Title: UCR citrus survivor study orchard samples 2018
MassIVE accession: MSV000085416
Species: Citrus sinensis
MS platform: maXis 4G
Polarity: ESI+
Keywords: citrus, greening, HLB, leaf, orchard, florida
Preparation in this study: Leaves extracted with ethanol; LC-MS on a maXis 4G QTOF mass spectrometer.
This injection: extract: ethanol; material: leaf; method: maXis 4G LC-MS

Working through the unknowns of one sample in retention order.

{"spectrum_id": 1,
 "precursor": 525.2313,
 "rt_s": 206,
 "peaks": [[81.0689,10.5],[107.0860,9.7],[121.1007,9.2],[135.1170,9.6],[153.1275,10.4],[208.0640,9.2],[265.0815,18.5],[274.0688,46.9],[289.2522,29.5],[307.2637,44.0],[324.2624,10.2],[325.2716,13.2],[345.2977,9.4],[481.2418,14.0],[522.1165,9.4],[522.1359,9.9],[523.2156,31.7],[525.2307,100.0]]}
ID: Tentative composition C26H37O11+.

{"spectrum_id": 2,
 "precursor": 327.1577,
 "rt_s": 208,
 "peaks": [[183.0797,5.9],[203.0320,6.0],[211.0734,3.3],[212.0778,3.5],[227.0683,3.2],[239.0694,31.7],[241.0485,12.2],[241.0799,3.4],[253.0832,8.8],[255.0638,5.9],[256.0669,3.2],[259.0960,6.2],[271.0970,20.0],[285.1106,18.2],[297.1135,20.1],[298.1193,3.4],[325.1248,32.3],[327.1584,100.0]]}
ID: Likely formula C20H22O4 ([M+H]+, ion C20H23O4+). Estimated probability 0.96.
Ranked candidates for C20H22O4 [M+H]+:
- Dentatin, C=CC(C)(C)c1c2c(c(OC)c3ccc(=O)oc13)C=CC(C)(C)O2 0.29
- C=CC(C)(C)c1c(OC)c2c(c3ccc(=O)oc13)OC(C)(C)C=C2 0.17
- something else 0.54
Fragment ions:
- 183.0797 C13H11O+ (loss of C7H12O3)
- 203.0320 C11H7O4+ (loss of C9H16)
- 211.0734 C14H11O2+ (loss of C6H12O2)
- 227.0683 C14H11O3+ (loss of C6H12O)
- 239.0694 C15H11O3+ (loss of C5H12O)
- 241.0485 C14H9O4+ (loss of C6H14)
- 253.0832 C16H13O3+ (loss of C4H10O)
- 255.0638 C15H11O4+ (loss of C5H12)
- 259.0960 C15H15O4+ (loss of C5H8)
- 285.1106 C17H17O4+ (loss of C3H6)
- 327.1584 C20H23O4+ precursor

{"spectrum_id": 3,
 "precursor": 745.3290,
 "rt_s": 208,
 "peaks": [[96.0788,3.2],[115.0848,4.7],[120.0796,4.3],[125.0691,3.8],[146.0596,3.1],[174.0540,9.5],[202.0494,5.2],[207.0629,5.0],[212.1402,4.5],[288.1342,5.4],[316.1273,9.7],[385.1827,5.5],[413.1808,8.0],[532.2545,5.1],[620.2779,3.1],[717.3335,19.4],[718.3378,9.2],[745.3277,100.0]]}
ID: Mass differences fit CO to 717.3335. Small ions: 120.0796 C8H10N+.

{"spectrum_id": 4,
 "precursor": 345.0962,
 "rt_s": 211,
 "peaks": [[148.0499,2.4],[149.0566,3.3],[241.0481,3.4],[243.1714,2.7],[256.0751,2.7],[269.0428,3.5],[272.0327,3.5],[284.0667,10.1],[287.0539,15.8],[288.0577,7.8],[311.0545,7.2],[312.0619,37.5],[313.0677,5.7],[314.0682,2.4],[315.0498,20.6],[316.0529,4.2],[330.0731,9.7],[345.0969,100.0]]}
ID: Likely Eupatorin, COc1ccc(-c2cc(=O)c3c(O)c(OC)c(OC)cc3o2)cc1O or a close isomer (C18H16O7, [M+H]+). Class: Flavonoids. Estimated probability 0.71.
Ranked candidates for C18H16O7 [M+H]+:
- Cirsilineol, COc1cc(-c2cc(=O)c3c(O)c(OC)c(OC)cc3o2)ccc1O 0.22
- Eupatorin, COc1ccc(-c2cc(=O)c3c(O)c(OC)c(OC)cc3o2)cc1O 0.12
- something else 0.66
Fragment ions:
- 241.0481 C14H9O4+ (loss of C4H8O3)
- 269.0428 C15H9O5+ (loss of C3H8O2)
- 284.0667 C16H12O5+•
- 287.0539 C15H11O6+ (loss of C3H6O)
- 311.0545 C17H11O6+ (loss of CH6O)
- 312.0619 C17H12O6+•
- 315.0498 C16H11O7+ (loss of C2H6)
- 330.0731 C17H14O7+•
- 345.0969 C18H17O7+ precursor

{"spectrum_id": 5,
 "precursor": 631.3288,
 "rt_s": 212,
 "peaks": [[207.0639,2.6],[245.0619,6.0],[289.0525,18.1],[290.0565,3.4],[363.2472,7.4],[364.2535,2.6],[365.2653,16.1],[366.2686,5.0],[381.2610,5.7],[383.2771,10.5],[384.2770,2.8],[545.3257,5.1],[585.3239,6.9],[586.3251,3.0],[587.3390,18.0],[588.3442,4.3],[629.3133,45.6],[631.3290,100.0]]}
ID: Likely formula C29H52O13 ([M+Na]+, ion C29H52NaO13+). Estimated probability 0.78.
Fragment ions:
- 207.0639 C11H11O4+
- 245.0619 C8H14NaO7+
- 363.2472 C20H36NaO4+
- 545.3257 C26H50NaO10+ (loss of C3H2O3)
- 585.3239 C28H50NaO11+ (loss of CH2O2)
- 587.3390 C28H52NaO11+ (loss of CO2)
- 631.3290 C29H52NaO13+ precursor

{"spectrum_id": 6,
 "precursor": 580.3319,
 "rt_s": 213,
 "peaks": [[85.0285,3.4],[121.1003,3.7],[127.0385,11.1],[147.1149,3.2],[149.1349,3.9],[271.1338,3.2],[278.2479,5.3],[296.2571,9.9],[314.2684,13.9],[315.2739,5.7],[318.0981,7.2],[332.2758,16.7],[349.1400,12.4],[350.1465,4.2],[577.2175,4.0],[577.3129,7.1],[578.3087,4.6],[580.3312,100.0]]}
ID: The ion is C27H50NO12+. A better scan would help confirm this. Estimated probability 0.91.
Fragment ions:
- 85.0285 C4H5O2+
- 121.1003 C9H13+
- 127.0385 C6H7O3+
- 271.1338 C20H17N+•
- 278.2479 C18H32NO+
- 296.2571 C18H34NO2+
- 314.2684 C18H36NO3+
- 332.2758 C18H38NO4+
- 580.3312 C27H50NO12+ precursor

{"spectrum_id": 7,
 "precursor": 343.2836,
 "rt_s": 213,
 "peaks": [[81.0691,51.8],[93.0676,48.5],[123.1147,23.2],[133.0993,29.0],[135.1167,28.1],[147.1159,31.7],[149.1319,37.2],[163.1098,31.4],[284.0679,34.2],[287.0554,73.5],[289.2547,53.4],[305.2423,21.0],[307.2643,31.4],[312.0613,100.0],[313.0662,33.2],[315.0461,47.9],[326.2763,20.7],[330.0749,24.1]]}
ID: Tentative composition C20H39O4+. Much of the strong signal is not assigned to this ion.

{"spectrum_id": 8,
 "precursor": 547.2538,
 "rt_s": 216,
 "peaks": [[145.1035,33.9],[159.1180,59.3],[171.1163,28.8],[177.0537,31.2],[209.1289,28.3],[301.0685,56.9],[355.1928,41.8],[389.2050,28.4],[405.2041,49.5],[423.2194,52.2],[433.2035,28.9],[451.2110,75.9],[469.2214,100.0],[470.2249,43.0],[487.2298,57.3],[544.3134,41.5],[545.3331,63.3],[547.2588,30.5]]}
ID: Tentative composition C29H39O10+. Estimated probability 0.83.
Fragment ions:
- 171.1163 C13H15+
- 177.0537 C10H9O3+
- 301.0685 C16H13O6+
- 355.1928 C15H31O9+ (loss of C14H8O)
- 405.2041 C26H29O4+ (loss of C3H10O6)
- 433.2035 C20H33O10+ (loss of C9H6)
- 451.2110 C27H31O6+ (loss of C2H8O4)
- 469.2214 C27H33O7+ (loss of C2H6O3)
- 487.2298 C27H35O8+ (loss of C2H4O2)

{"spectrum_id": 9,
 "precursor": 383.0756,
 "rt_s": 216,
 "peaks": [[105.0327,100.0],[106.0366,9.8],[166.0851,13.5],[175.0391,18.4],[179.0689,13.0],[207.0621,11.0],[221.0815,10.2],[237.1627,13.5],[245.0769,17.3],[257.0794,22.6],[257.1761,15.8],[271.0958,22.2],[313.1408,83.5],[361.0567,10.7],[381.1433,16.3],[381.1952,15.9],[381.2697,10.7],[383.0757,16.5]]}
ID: Tentative composition C20H15O8+.

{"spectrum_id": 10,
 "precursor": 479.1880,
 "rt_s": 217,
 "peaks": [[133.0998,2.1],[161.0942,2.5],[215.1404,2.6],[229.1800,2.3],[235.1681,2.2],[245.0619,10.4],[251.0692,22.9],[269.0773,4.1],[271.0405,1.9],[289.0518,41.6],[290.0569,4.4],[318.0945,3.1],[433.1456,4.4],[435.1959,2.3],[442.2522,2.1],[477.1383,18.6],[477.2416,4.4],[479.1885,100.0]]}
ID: Tentative composition C22H32NaO10+. A better scan would help confirm this. Estimated probability 0.73.
Fragment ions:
- 133.0998 C10H13+
- 161.0942 C11H13O+
- 215.1404 C13H20NaO+
- 229.1800 C13H25O3+
- 235.1681 C15H23O2+
- 245.0619 C8H14NaO7+
- 251.0692 C16H11O3+
- 269.0773 C14H14NaO4+
- 271.0405 C9H12NaO8+
- 289.0518 C9H14NaO9+ (loss of C13H18O)
- 433.1456 C20H26NaO9+ (loss of C2H6O)
- 435.1959 C21H32NaO8+ (loss of CO2)
- 479.1885 C22H32NaO10+ precursor

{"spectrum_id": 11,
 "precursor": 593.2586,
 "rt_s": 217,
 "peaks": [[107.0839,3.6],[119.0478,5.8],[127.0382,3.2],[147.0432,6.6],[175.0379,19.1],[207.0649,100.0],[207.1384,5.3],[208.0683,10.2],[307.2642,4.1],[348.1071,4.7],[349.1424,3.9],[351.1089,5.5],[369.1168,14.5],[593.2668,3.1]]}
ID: Tentative composition C30H41O12+. Estimated probability 0.84.
Fragment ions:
- 119.0478 C8H7O+
- 147.0432 C9H7O2+
- 175.0379 C10H7O3+
- 207.0649 C11H11O4+
- 369.1168 C17H21O9+

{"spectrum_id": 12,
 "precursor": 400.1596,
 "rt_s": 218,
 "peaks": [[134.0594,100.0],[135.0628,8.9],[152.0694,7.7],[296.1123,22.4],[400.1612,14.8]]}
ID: Tentative composition C18H26NO9+. Estimated probability 0.58.
Ranked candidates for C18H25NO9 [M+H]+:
- CNc1ccccc1C(=O)OCC1OC(OC(C)(C)C(=O)O)C(O)C(O)C1O (in silico) 0.11
- something else 0.89
Fragment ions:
- 134.0594 C8H8NO+
- 152.0694 C8H10NO2+
- 296.1123 C14H18NO6+ (loss of C4H8O3)
- 400.1612 C18H26NO9+ precursor

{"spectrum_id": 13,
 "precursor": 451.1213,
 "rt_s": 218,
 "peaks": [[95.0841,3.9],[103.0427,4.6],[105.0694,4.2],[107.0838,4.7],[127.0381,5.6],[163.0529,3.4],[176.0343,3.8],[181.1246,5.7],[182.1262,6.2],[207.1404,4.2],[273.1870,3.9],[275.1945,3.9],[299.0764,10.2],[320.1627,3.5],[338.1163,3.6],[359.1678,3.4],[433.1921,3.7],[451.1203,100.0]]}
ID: Tentative composition C19H24NaO11+. A better scan would help confirm this.

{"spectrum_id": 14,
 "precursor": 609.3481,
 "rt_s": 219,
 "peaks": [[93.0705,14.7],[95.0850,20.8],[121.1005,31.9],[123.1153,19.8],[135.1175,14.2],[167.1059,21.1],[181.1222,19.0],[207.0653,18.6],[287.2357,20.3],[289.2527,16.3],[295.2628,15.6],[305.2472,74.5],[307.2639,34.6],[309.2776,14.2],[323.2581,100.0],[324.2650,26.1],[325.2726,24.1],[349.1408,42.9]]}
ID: Likely formula C29H52O13 ([M+H]+, ion C29H53O13+). Another ion of the same compound would help confirm this. Estimated probability 0.71.
Fragment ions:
- 95.0850 C7H11+
- 121.1005 C9H13+
- 123.1153 C9H15+
- 167.1059 C10H15O2+
- 181.1222 C11H17O2+
- 207.0653 C11H11O4+
- 287.2357 C20H31O+
- 289.2527 C20H33O+
- 295.2628 C19H35O2+
- 305.2472 C20H33O2+
- 309.2776 C20H37O2+
- 323.2581 C20H35O3+
- 325.2726 C20H37O3+

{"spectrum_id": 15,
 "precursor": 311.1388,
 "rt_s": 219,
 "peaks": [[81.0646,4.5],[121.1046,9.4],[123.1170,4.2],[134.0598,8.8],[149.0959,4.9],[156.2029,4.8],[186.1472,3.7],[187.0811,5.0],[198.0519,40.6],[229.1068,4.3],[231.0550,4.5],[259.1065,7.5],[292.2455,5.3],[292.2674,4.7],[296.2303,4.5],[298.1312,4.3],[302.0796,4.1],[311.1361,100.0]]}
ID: Tentative composition C18H19N2O3+.

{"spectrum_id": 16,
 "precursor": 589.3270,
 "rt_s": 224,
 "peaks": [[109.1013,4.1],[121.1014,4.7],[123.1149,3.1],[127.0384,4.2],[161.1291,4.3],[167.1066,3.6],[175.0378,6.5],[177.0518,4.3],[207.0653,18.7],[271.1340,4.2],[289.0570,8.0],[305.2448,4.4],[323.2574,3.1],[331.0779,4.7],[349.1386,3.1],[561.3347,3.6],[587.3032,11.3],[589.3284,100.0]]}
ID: Small ions: 121.1014 C9H13+, 109.1013 C8H13+.

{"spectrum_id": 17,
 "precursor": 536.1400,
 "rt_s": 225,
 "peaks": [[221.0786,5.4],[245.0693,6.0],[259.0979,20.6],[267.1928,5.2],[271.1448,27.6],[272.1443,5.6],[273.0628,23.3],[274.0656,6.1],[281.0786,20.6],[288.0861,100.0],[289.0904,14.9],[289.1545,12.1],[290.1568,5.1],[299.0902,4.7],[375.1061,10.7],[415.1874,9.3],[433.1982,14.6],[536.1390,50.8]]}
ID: Likely formula C24H25NO13 ([M+H]+, ion C24H26NO13+). Estimated probability 0.76.
Fragment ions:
- 221.0786 C12H13O4+
- 259.0979 C18H13NO+•
- 273.0628 C14H11NO5+•
- 281.0786 C17H13O4+
- 288.0861 C15H14NO5+
- 299.0902 C17H15O5+
- 375.1061 C19H19O8+ (loss of C5H7NO5)
- 536.1390 C24H26NO13+ precursor

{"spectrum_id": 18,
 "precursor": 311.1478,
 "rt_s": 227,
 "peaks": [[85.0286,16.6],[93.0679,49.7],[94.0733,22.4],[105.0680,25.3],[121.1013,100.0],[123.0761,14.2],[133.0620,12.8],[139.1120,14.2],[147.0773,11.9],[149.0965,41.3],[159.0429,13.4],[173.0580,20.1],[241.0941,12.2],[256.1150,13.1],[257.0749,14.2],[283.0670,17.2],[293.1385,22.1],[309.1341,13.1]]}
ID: Likely formula C16H22O6 ([M+H]+, ion C16H23O6+). Much of the strong signal is not assigned to this ion.

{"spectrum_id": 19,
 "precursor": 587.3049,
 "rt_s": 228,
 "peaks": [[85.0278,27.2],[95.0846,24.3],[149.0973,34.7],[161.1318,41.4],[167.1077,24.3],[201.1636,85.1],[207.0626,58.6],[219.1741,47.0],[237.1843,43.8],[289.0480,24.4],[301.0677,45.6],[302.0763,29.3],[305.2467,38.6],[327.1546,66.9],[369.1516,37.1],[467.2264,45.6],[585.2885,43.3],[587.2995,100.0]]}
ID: Tentative composition C29H47O12+. Estimated probability 0.62.
Fragment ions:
- 85.0278 C4H5O2+
- 95.0846 C7H11+
- 161.1318 C12H17+
- 201.1636 C15H21+
- 219.1741 C15H23O+
- 237.1843 C15H25O2+
- 301.0677 C16H13O6+
- 302.0763 C16H14O6+•
- 305.2467 C20H33O2+
- 369.1516 C18H25O8+
- 467.2264 C24H35O9+ (loss of C5H12O3)
- 587.2995 C29H47O12+ precursor

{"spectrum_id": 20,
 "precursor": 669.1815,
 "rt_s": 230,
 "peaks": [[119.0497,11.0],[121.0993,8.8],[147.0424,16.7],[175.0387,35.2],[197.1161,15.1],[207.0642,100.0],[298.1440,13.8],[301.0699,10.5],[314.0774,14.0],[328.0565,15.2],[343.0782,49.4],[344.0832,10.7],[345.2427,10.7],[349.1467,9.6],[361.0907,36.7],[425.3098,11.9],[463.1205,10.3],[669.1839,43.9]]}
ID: Likely formula C33H32O15 ([M+H]+, ion C33H33O15+). Estimated probability 0.79.
Ranked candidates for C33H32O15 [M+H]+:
- COc1cc(C=CC(=O)OC2C(c3c(O)c(OC)c(O)c4c(=O)cc(-c5ccc(O)cc5)oc34)OC(CO)C(O)C2O)cc(OC)c1O (in silico) 0.04
- COc1cc(C=CC(=O)OCC2OC(c3c(O)c(OC)c(O)c4c(=O)cc(-c5ccc(O)cc5)oc34)C(O)C(O)C2O)cc(OC)c1O (in silico) 0.04
- COc1cc(-c2cc(=O)c3c(O)cc(O)c(C4OC(CO)C(O)C(O)C4OC(=O)C=Cc4cc(OC)c(O)c(OC)c4)c3o2)ccc1O (in silico) 0.03
- something else 0.89
Fragment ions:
- 147.0424 C9H7O2+
- 175.0387 C10H7O3+
- 197.1161 C11H17O3+
- 207.0642 C11H11O4+
- 301.0699 C16H13O6+
- 314.0774 C17H14O6+•
- 328.0565 C17H12O7+•
- 343.0782 C18H15O7+
- 361.0907 C18H17O8+
- 463.1205 C22H23O11+
- 669.1839 C33H33O15+ precursor

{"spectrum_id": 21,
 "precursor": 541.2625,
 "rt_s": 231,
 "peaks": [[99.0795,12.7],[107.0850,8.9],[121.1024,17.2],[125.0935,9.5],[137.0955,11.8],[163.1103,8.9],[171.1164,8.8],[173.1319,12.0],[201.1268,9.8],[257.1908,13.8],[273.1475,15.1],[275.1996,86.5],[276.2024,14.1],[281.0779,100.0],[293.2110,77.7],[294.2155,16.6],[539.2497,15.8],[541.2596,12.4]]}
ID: Likely formula C27H40O11 ([M+H]+, ion C27H41O11+). A better scan would help confirm this. Estimated probability 0.71.
Fragment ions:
- 99.0795 C6H11O+
- 107.0850 C8H11+
- 137.0955 C9H13O+
- 163.1103 C11H15O+
- 171.1164 C13H15+
- 173.1319 C13H17+
- 201.1268 C14H17O+
- 273.1475 C17H21O3+
- 275.1996 C18H27O2+
- 281.0779 C17H13O4+
- 293.2110 C18H29O3+
- 541.2596 C27H41O11+ precursor

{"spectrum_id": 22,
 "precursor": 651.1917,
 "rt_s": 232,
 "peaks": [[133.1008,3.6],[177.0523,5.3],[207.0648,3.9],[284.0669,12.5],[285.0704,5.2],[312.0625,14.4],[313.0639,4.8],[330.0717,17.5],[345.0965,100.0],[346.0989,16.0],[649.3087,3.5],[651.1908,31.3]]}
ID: Likely formula C30H34O16 ([M+H]+, ion C30H35O16+). Class: Flavonoids. Estimated probability 0.73.
Fragment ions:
- 284.0669 C16H12O5+•
- 312.0625 C17H12O6+•
- 330.0717 C17H14O7+•
- 345.0965 C18H17O7+
- 651.1908 C30H35O16+ precursor

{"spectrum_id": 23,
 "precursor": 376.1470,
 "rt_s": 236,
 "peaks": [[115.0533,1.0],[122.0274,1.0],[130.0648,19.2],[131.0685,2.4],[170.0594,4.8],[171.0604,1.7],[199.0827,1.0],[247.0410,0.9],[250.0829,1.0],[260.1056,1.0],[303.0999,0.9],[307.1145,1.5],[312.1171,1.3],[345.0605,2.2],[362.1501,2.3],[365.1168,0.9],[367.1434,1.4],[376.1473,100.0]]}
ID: Small ions: 130.0648 C9H8N+, 115.0533 C9H7+.

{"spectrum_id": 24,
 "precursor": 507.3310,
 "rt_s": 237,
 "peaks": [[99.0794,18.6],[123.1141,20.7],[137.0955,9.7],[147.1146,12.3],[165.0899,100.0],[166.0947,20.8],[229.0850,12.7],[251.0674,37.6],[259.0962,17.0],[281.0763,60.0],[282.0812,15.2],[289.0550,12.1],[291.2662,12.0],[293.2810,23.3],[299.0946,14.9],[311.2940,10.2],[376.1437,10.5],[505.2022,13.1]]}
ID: Tentative composition C29H47O7+. A better scan would help confirm this. Estimated probability 0.82.
Fragment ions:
- 99.0794 C6H11O+
- 137.0955 C9H13O+
- 165.0899 C10H13O2+
- 229.0850 C14H13O3+
- 251.0674 C16H11O3+
- 259.0962 C15H15O4+
- 291.2662 C20H35O+
- 293.2810 C20H37O+
- 311.2940 C20H39O2+ (loss of C9H8O5)

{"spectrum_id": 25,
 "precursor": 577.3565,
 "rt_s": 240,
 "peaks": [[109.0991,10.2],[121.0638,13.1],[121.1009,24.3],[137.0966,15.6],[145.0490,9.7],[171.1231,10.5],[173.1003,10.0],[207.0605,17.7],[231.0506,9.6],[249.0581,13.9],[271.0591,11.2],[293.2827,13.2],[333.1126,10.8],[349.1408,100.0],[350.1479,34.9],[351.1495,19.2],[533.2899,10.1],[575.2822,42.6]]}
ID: Tentative composition C29H53O11+. Another ion of the same compound would help confirm this. Much of the strong signal is not assigned to this ion.
